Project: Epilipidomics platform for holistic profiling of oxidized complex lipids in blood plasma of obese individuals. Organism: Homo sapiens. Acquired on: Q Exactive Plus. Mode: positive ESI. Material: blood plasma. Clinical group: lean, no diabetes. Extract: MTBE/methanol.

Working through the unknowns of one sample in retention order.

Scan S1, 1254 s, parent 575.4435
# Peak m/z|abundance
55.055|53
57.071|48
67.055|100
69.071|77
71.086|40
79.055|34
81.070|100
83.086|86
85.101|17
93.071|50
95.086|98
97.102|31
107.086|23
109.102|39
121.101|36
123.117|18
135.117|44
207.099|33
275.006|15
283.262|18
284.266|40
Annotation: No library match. No formula scored well. Low-mass fragments fit 135.117 C10H15+, 123.117 C9H15+, 121.101 C9H13+, 109.102 C8H13+, 107.086 C8H11+, 97.102 C7H13+, 95.086 C7H11+, 93.071 C7H9+, 85.101 C6H13+, 83.086 C6H11+, 81.070 C6H9+, 69.071 C5H9+, 67.055 C5H7+.

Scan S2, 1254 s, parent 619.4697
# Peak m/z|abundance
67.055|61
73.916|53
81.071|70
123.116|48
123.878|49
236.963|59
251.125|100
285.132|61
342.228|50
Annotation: Ion formula probably C34H68O7P+. A better scan would help confirm this. Some main peaks are unassigned, so the spectrum may be mixed.

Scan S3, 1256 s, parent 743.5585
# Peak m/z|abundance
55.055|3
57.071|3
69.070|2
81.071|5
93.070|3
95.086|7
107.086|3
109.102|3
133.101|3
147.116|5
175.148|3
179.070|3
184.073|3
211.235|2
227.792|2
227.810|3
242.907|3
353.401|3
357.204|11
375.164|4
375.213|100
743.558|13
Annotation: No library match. No formula scored well. Low-mass fragments fit 95.086 C7H11+, 81.071 C6H9+.

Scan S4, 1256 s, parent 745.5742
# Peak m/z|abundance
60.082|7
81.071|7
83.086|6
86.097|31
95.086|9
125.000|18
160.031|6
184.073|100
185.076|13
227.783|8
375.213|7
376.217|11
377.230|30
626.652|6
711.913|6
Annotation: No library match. No formula scored well. Low-mass fragments fit 95.086 C7H11+, 86.097 C5H12N+, 83.086 C6H11+, 81.071 C6H9+.

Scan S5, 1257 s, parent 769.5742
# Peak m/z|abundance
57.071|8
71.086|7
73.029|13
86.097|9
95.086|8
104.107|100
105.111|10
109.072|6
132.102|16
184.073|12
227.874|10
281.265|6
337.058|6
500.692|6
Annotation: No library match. No formula scored well. Low-mass fragments fit 132.102 C6H14NO2+, 104.107 C5H14NO+, 95.086 C7H11+, 86.097 C5H12N+, 73.029 C3H5O2+, 71.086 C5H11+.

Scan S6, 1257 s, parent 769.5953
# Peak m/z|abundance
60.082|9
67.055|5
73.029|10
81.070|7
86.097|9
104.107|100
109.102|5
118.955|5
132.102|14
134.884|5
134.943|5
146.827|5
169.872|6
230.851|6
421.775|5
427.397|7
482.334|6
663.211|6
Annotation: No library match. No formula scored well. Low-mass fragments fit 109.102 C8H13+, 104.107 C5H14NO+, 86.097 C5H12N+, 81.070 C6H9+, 73.029 C3H5O2+.

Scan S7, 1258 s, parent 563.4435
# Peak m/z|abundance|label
57.071|3|
67.055|2|
69.071|4|
71.086|3|
81.070|5|C6H9+
83.086|3|
93.071|3|
95.086|6|C7H11+
97.102|2|
105.070|2|
107.086|3|
109.101|8|C8H13+
119.086|2|
123.117|2|
135.117|4|C10H15+
147.116|7|C11H15+
149.132|2|
161.132|5|C12H17+
175.148|3|
195.099|100|C9H16NaO3+
369.353|3|
563.444|15|C36H60NaO3+ precursor
Annotation: Ion formula probably C36H60NaO3+. Class: Steroids and steroid derivatives.
Ranked candidates for C36H60O3 [M+Na]+: CC(C)CCCC(C)C1CCC2C3CC=C4CC(OC(=O)CCCCCCCC=O)CCC4(C)C3CCC12C, p=0.34; CC(=O)CCCCCCC(=O)OC1CCC2(C)C(=CCC3C2CCC2(C)C(C(C)CCCC(C)C)CCC32)C1, p=0.07; other, p=0.59

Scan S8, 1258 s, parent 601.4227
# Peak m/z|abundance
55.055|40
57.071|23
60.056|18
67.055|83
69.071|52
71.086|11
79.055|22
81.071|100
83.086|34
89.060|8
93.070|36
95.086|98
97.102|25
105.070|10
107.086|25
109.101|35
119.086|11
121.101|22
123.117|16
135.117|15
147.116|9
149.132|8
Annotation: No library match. No formula scored well. Low-mass fragments fit 123.117 C9H15+, 121.101 C9H13+, 119.086 C9H11+, 109.101 C8H13+, 107.086 C8H11+, 105.070 C8H9+, 97.102 C7H13+, 95.086 C7H11+, 93.070 C7H9+, 89.060 C4H9O2+, 83.086 C6H11+, 81.071 C6H9+, 79.055 C6H7+, 71.086 C5H11+, 69.071 C5H9+.

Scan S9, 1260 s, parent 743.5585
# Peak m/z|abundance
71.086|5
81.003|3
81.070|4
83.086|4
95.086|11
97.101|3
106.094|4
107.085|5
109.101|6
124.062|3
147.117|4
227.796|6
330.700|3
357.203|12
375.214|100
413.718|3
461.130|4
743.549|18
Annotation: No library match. No formula scored well. Low-mass fragments fit 109.101 C8H13+, 95.086 C7H11+.

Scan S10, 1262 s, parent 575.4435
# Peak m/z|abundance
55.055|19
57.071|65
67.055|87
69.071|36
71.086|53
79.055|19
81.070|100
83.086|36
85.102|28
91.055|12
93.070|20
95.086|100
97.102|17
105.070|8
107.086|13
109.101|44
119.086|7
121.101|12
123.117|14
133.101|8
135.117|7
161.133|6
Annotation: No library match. No formula scored well. Low-mass fragments fit 135.117 C10H15+, 121.101 C9H13+, 119.086 C9H11+, 109.101 C8H13+, 107.086 C8H11+, 105.070 C8H9+, 97.102 C7H13+, 95.086 C7H11+, 93.070 C7H9+, 91.055 C7H7+, 85.102 C6H13+, 83.086 C6H11+, 81.070 C6H9+, 79.055 C6H7+, 71.086 C5H11+, 69.071 C5H9+.

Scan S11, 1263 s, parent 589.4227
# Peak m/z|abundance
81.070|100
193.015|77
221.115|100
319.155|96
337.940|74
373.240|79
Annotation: Ion formula probably C32H62O7P+. A better scan would help confirm this.

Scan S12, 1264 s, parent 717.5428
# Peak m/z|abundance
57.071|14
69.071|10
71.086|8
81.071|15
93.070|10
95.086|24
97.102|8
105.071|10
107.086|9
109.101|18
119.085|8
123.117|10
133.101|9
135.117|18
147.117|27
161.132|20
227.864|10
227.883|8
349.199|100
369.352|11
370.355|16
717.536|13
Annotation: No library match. No formula scored well. Low-mass fragments fit 147.117 C11H15+, 109.101 C8H13+, 107.086 C8H11+, 105.071 C8H9+, 97.102 C7H13+, 95.086 C7H11+, 93.070 C7H9+, 69.071 C5H9+.

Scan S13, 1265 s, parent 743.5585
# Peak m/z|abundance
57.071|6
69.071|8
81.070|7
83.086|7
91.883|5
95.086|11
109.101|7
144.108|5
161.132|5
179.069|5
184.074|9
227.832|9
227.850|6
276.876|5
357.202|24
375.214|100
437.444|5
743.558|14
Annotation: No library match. No formula scored well. Low-mass fragments fit 109.101 C8H13+, 95.086 C7H11+, 83.086 C6H11+, 81.070 C6H9+, 69.071 C5H9+.

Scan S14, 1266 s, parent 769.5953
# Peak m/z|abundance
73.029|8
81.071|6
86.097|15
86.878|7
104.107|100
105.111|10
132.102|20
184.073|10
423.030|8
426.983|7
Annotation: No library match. No formula scored well. Low-mass fragments fit 104.107 C5H14NO+, 86.097 C5H12N+, 81.071 C6H9+, 73.029 C3H5O2+.

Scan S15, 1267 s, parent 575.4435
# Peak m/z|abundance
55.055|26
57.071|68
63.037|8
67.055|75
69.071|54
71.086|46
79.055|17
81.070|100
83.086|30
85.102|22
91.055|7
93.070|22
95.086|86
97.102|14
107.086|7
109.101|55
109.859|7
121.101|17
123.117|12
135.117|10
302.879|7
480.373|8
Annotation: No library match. Formula candidates: C32H64O6P+ (76% of fragment height). The first would be C32H63O6P as [M+H]+. Assuming C32H64O6P+: peaks explained: 135.117 C10H15+, 123.117 C9H15+, 121.101 C9H13+, 109.101 C8H13+, 107.086 C8H11+, 97.102 C7H13+, 95.086 C7H11+, 93.070 C7H9+, 91.055 C7H7+, 85.102 C6H13+, 83.086 C6H11+, 81.070 C6H9+, 79.055 C6H7+, 71.086 C5H11+, 69.071 C5H9+, 67.055 C5H7+, 57.071 C4H9+, 55.055 C4H7+.

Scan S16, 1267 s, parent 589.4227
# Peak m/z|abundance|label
83.085|90|C6H11+
95.087|100|C7H11+
337.252|92|C17H38O4P+
Annotation: Ion formula probably C32H62O7P+.

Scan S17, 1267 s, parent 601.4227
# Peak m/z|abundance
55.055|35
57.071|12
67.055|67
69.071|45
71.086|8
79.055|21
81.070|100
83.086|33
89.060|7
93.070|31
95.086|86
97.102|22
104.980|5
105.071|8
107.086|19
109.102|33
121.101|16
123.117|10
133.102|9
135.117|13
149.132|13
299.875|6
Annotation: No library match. Formula candidates: C33H62O7P+ (77% of fragment height). The first would be C33H61O7P as [M+H]+. Assuming C33H62O7P+: fragments: 149.132 C11H17+, 135.117 C10H15+, 133.102 C10H13+, 123.117 C9H15+, 121.101 C9H13+, 109.102 C8H13+, 107.086 C8H11+, 105.071 C8H9+, 97.102 C7H13+, 95.086 C7H11+, 93.070 C7H9+, 83.086 C6H11+, 81.070 C6H9+, 79.055 C6H7+, 71.086 C5H11+, 69.071 C5H9+, 67.055 C5H7+, 57.071 C4H9+, 55.055 C4H7+.

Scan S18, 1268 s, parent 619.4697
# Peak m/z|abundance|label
55.055|53|C4H7+
57.071|49|C4H9+
67.055|53|C5H7+
69.071|59|C5H9+
81.071|100|C6H9+
86.939|38|
95.086|86|C7H11+
97.101|51|C7H13+
117.073|47|
222.000|40|
251.124|61|
357.771|49|
484.320|46|
Annotation: Tentatively the lipid PA O-31:1 (C34H67O7P, [M+H]+). A better scan would help confirm this.

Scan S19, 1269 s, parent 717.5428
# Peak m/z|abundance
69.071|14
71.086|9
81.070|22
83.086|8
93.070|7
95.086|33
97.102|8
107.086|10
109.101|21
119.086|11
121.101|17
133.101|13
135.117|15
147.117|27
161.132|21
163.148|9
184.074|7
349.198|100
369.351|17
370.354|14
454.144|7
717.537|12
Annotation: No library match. No formula scored well. Low-mass fragments fit 133.101 C10H13+, 109.101 C8H13+, 107.086 C8H11+, 97.102 C7H13+, 95.086 C7H11+, 93.070 C7H9+, 83.086 C6H11+, 81.070 C6H9+, 71.086 C5H11+, 69.071 C5H9+.

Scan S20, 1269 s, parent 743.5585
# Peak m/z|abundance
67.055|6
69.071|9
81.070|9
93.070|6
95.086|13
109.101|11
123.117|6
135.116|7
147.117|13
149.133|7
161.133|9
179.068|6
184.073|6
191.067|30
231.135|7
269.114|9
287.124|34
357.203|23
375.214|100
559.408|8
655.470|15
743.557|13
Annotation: Ion formula probably C47H76NaO5+.

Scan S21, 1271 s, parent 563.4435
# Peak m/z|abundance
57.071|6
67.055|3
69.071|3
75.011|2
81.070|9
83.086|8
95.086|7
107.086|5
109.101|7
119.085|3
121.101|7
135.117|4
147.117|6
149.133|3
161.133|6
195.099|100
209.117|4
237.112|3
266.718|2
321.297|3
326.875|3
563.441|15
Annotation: Ion formula probably C36H60NaO3+.

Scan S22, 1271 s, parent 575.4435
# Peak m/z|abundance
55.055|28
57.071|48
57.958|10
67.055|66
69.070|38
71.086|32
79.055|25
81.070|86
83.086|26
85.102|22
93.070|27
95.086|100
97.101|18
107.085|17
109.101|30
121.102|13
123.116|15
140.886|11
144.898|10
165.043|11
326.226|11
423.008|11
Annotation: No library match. Formula candidates: C32H64O6P+ (68% of fragment height). The first would be C32H63O6P as [M+H]+. Assuming C32H64O6P+: peaks explained: 123.116 C9H15+, 121.102 C9H13+, 109.101 C8H13+, 107.085 C8H11+, 97.101 C7H13+, 95.086 C7H11+, 93.070 C7H9+, 85.102 C6H13+, 83.086 C6H11+, 81.070 C6H9+, 79.055 C6H7+, 71.086 C5H11+, 69.070 C5H9+, 67.055 C5H7+, 57.071 C4H9+, 55.055 C4H7+.
